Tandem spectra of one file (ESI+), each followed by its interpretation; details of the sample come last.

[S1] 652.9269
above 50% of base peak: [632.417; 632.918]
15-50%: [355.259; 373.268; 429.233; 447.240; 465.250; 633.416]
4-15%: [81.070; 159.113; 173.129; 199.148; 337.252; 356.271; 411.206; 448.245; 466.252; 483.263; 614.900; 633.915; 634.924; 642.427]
Losses from the precursor: HF to 632.918. Fragments with one fitting formula: 81.070 C6H9+. No confident formula. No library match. Retention time: 5.0 min.

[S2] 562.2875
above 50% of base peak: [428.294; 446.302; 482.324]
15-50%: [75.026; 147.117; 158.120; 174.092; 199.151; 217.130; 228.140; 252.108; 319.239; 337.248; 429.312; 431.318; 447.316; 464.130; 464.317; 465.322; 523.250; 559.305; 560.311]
Fragments with one fitting formula: 147.117 C11H15+. No confident formula. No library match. Retention time: 4.9 min.

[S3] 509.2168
above 50% of base peak: [411.248 [C24H36NaO4+ (loss of H2O4S)]; 413.264 [C24H38NaO4+ (loss of O4S)]]
15-50%: [355.260 [C22H36NaO2+]; 373.273; 412.254; 414.267; 429.258 [C24H38NaO5+ (loss of SO3)]; 430.262; 509.218 [C24H38NaO8S+ (precursor)]]
4-15%: [89.060 [C4H9O2+]; 147.116 [C11H15+]; 157.100 [C12H13+]; 161.134 [C9H21S+]; 213.121; 221.138 [C10H21O5+]; 247.163; 337.254; 356.268 [C22H37NaO2+•]; 374.274; 408.309; 431.274; 453.231]
Best ion formula, uncertain: C24H38NaO8S+. Estimated probability 0.64. Retention time: 4.3 min.
Structure candidates for C24H38O8S [M+Na]+, most likely first: CC(CCC(=O)O)C1CCC2C3C(OS(=O)(=O)O)CC4CC(=O)CCC4(C)C3CC(O)C12C, p=0.35; not listed, p=0.65

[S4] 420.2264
above 50% of base peak: [295.144 [C18H19N2O2+]]
15-50%: [130.065 [C9H8N+]; 166.087; 303.170 [C17H23N2O3+]]
4-15%: [93.066 [C2H9N2O2+]; 124.039 [C6H6NO2+]; 161.136; 171.117 [C13H15+]; 180.098; 193.119; 235.127; 239.178 [C18H23+]; 263.197; 291.170 [C16H23N2O3+]; 296.145; 323.198 [C22H27O2+ (loss of C3H3N3O)]; 351.229; 369.210; 371.254; 389.268; 405.270; 418.239]
Best ion formula, uncertain: C25H30N3O3+. Estimated probability 0.59. Retention time: 5.3 min.

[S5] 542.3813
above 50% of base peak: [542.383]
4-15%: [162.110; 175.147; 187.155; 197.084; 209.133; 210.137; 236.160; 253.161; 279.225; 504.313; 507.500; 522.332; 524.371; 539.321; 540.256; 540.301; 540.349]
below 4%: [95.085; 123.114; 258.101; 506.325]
Losses from the precursor: H2O to 524.371. Fragments with one fitting formula: 95.085 C7H11+. No confident formula. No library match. Retention time: 6.0 min.

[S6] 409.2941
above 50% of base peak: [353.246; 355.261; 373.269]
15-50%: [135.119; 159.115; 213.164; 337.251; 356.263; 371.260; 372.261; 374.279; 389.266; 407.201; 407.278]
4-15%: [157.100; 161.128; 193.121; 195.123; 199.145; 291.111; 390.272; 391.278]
[M+H]+ of C24H40O5; probably Muricholic acid, CC(CCC(=O)O)C1CCC2C3C(O)C(O)C4CC(O)CCC4(C)C3CCC12C or a near isomer. Retention time: 5.0 min.

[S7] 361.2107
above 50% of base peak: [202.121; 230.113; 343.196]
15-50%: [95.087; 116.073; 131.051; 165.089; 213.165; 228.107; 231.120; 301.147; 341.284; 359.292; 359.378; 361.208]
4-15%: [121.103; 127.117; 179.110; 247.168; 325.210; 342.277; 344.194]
Ion C20H29N2O4+, likely [M+H]+ of C20H28N2O4; structure open. Retention time: 4.7 min.

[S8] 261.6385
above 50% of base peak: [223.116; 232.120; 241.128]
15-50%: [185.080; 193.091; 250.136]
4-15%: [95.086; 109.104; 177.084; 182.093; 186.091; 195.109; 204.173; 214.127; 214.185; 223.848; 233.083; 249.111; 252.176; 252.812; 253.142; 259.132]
No confident formula. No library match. Retention time: 5.1 min.

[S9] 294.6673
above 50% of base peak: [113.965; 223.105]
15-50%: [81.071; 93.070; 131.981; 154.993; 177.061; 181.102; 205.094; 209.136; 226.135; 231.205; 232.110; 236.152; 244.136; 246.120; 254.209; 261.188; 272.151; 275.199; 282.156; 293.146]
Fragments with one fitting formula: 93.070 C7H9+. No confident formula. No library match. Retention time: 5.0 min.

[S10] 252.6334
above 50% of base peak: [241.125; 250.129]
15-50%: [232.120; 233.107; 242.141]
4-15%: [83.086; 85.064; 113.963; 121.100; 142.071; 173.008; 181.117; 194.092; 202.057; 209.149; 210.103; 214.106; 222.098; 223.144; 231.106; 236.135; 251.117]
No confident formula. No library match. Retention time: 5.1 min.

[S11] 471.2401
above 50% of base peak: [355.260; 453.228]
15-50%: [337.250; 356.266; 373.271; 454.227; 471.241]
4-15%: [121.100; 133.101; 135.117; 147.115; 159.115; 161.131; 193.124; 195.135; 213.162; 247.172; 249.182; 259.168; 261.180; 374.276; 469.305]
Best ion formula, uncertain: C24H39O7S+. Retention time: 4.3 min.

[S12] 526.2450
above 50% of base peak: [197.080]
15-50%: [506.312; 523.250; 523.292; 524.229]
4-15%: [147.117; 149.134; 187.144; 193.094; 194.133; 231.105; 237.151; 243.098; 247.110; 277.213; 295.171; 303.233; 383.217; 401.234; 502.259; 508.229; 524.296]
Fragments with one fitting formula: 147.117 C11H15+. No confident formula. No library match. Retention time: 5.9 min.

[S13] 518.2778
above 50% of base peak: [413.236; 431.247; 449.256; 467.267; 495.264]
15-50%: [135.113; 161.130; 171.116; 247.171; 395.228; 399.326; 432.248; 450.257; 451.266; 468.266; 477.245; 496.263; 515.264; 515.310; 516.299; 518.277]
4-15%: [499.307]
Fragments with one fitting formula: 171.116 C13H15+. No confident formula. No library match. Retention time: 5.8 min.

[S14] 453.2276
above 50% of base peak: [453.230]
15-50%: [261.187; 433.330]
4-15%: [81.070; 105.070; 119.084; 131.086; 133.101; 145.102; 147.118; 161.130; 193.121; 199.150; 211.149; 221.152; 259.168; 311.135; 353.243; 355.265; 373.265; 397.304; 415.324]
Best ion formula, uncertain: C24H37O6S+. Another ion of the same compound would help confirm this. Retention time: 4.3 min.

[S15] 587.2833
above 50% of base peak: [343.164 [C19H23N2O4+]; 344.170; 587.279 [C33H39N4O6+ (precursor)]]
15-50%: [120.081 [C8H10N+]; 213.122 [C10H17N2O3+]; 285.156]
4-15%: [136.076 [C8H10NO+]; 159.091 [C10H11N2+]; 164.069 [C9H10NO2+]; 170.060 [C11H8NO+]; 215.139 [C10H19N2O3+]; 271.143 [C16H19N2O2+]; 345.174; 360.191 [C19H26N3O4+]; 467.236; 467.265; 468.243; 569.265; 584.311; 584.368; 585.298; 585.390]
Best ion formula, uncertain: C33H39N4O6+. Estimated probability 0.57. Retention time: 4.0 min.
Structure candidates for C33H38N4O6 [M+H]+, most likely first: Phycourobilin, C=CC1=C(C)C(CC2=NC(=Cc3[nH]c(CC4NC(=O)C(C)=C4C=C)c(C)c3CCC(=O)O)C(CCC(=O)O)=C2C)NC1=O, p=0.19; not listed, p=0.81

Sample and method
Species: Mus musculus
Mass spectrometer: maXis
Preparation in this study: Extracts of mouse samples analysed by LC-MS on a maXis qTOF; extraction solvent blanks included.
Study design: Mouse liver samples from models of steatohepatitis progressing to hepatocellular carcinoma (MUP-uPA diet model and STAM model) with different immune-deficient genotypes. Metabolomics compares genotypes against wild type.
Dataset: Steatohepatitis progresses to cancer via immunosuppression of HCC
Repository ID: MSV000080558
